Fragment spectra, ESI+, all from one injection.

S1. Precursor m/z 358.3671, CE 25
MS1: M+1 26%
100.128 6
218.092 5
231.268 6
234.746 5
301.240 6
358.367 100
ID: Ion formula probably C22H48NO2+. Eluted at 22.0 min.

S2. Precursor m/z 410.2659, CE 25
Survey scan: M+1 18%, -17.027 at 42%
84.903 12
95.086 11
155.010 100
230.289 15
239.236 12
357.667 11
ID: Ion formula probably C19H41NO6P+. Confidence 0.72. Eluted at 22.0 min.
Assigned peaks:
95.086 C7H11+
155.010 C3H8O5P+
Ranked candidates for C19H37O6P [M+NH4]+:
CPA(16:0/0:0), CCCCCCCCCCCCCCCC(=O)OCC1COP(=O)(O)O1, p=0.49
other, p=0.51

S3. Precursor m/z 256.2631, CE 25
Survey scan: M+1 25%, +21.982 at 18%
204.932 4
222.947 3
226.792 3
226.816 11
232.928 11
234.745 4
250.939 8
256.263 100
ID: Ion formula probably C16H34NO+. This scan alone may not settle the call. Eluted at 22.0 min.

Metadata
Sample origin: Mus musculus
MS platform: Thermo Q Exactive Plus Orbitrap
Material: liver
Genotype: wild type
Treatment: 24 h fasting, no NAC
Method: positive mode, reversed phase C18
Sample: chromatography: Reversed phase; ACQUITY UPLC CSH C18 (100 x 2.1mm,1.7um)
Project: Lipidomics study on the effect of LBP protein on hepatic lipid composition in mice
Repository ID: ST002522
